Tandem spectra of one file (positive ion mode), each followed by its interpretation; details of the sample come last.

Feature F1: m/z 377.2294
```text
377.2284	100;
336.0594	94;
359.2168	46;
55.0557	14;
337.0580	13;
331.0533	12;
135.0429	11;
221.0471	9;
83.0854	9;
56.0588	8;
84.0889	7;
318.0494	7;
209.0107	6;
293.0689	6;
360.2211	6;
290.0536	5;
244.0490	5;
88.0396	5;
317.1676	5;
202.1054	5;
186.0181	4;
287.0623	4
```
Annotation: Ion formula probably C20H34NaO5+.

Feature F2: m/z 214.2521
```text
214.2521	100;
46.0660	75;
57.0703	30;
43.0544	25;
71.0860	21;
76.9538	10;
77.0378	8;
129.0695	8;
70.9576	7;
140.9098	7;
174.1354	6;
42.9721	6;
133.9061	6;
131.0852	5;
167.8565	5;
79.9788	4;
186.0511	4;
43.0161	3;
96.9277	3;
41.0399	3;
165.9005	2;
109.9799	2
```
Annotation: Fragments with one fitting formula: 71.0860 C5H11+, 57.0703 C4H9+, 43.0544 C3H7+. Formula: undetermined. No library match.

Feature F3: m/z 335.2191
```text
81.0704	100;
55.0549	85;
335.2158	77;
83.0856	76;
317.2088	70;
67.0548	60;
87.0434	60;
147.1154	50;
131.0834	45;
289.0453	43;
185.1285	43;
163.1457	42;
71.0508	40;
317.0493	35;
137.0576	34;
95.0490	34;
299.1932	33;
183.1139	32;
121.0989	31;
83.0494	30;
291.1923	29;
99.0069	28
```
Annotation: Neutral losses: H2O to 317.2088. Fragments with one fitting formula: 99.0069 C4H3O3+, 95.0490 C6H7O+, 87.0434 C4H7O2+, 83.0856 C6H11+, 83.0494 C5H7O+. Formula: undetermined. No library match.

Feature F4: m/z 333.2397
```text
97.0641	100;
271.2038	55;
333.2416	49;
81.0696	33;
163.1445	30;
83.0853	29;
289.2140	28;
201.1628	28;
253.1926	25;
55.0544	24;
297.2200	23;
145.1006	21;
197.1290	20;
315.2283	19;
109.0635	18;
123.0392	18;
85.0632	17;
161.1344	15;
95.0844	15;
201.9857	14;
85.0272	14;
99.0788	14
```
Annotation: Neutral losses: H2O to 315.2283. Fragments with one fitting formula: 83.0853 C6H11+, 81.0696 C6H9+, 55.0544 C4H7+. Formula: undetermined. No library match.

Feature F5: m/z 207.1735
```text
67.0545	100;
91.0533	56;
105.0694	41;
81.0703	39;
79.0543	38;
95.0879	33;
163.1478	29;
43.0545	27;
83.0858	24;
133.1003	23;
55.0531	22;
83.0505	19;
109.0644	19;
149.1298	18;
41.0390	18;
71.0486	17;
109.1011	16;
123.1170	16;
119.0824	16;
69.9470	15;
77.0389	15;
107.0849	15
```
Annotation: C14H23O+; most likely C14H22O as [M+H]+. No structure assigned. Confidence 0.85.
Annotated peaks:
  41.0390 = C3H5+
  43.0545 = C3H7+
  67.0545 = C5H7+
  71.0486 = C4H7O+
  77.0389 = C6H5+
  79.0543 = C6H7+
  81.0703 = C6H9+
  83.0858 = C6H11+
  91.0533 = C7H7+
  105.0694 = C8H9+
  107.0849 = C8H11+
  109.0644 = C7H9O+ (C7H14 lost)
  109.1011 = C8H13+ (C6H10O lost)
  123.1170 = C9H15+ (C5H8O lost)
  133.1003 = C10H13+ (C4H10O lost)
  163.1478 = C12H19+ (C2H4O lost)

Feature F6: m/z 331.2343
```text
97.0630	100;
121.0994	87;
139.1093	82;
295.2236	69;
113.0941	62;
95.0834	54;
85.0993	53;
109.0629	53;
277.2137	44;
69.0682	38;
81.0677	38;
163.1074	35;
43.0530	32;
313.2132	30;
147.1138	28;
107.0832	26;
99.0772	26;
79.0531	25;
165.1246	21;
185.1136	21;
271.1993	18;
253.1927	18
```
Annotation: Fragments with one fitting formula: 163.1074 C6H15N2O3+. Formula: undetermined. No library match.

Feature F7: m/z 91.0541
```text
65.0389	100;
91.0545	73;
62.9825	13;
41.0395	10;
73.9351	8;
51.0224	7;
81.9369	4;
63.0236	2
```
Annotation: Ion formula probably C7H7+. May be an in-source fragment. Confidence 0.79.
Annotated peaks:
  51.0224 = C4H3+ (C3H4 lost)
  65.0389 = C5H5+ (C2H2 lost)
  91.0545 = precursor

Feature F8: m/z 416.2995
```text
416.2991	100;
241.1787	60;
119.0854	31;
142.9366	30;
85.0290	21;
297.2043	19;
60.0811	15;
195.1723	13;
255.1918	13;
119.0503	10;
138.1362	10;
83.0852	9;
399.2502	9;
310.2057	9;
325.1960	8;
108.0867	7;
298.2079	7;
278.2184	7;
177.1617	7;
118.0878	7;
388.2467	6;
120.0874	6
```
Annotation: Ion formula probably C22H42NO6+. Confidence 0.57.
Annotated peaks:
  60.0811 = C3H10N+
  83.0852 = C6H11+
  85.0290 = C4H5O2+
  119.0854 = C9H11+
  241.1787 = C14H25O3+
  297.2043 = C17H29O4+
  416.2991 = precursor

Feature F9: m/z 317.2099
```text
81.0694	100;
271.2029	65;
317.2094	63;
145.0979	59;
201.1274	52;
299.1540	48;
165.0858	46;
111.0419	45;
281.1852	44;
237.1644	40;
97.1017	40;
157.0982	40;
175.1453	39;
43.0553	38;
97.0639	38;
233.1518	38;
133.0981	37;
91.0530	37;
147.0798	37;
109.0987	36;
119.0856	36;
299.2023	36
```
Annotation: Ion formula probably C20H29O3+.

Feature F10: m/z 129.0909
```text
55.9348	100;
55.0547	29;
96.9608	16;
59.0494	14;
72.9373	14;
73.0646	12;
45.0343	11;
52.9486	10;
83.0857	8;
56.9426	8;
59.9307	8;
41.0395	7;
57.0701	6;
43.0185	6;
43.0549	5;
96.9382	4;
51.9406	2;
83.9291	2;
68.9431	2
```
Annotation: C7H13O2+; most likely C7H12O2 as [M+H]+. No structure assigned. Much of the strong signal is not assigned to this ion.

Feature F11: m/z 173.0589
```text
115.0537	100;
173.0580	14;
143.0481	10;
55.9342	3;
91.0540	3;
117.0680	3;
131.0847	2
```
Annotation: Neutral losses: CH2O to 143.0481. Candidate ion formulas, none certain: C11H9O2+ 0.71. Under C11H9O2+: peaks explained: 143.0481 C10H7O+, 115.0537 C9H7+. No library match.

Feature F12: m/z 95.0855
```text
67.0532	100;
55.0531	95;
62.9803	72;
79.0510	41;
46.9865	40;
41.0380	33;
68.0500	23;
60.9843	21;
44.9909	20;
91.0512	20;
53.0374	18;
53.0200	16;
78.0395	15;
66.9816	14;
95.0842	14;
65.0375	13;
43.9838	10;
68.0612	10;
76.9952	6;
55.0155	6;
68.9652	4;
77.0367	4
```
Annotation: Ion formula probably C7H11+. The call may need more than this one scan.

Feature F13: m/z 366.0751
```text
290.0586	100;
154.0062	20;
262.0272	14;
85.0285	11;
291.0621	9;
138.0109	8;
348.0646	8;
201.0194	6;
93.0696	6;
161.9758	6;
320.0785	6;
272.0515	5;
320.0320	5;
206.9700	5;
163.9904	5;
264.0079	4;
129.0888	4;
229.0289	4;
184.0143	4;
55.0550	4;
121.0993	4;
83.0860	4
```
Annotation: Fragments with one fitting formula: 93.0696 C7H9+, 85.0285 C4H5O2+. Formula: undetermined. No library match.

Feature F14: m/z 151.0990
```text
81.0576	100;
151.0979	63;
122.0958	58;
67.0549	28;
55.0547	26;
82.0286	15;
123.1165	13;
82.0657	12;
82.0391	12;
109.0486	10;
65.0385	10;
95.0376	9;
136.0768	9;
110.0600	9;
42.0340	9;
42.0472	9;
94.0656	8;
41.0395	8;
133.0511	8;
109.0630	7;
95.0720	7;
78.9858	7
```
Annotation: Fragments with one fitting formula: 122.0958 C8H12N+, 110.0600 C6H8NO+, 94.0656 C6H8N+, 82.0286 C4H4NO+, 42.0340 C2H4N+. Formula: undetermined. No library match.

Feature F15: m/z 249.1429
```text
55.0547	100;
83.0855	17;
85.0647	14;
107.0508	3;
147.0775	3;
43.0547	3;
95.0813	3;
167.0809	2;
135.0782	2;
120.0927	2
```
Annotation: Fragments with one fitting formula: 85.0647 C5H9O+, 83.0855 C6H11+, 55.0547 C4H7+. Formula: undetermined. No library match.

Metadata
Source: Homo sapiens
Instrument: 6545 Q-TOF LC/MS
Project: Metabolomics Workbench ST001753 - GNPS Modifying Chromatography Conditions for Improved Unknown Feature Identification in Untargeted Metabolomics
Keywords: GNPS
MassIVE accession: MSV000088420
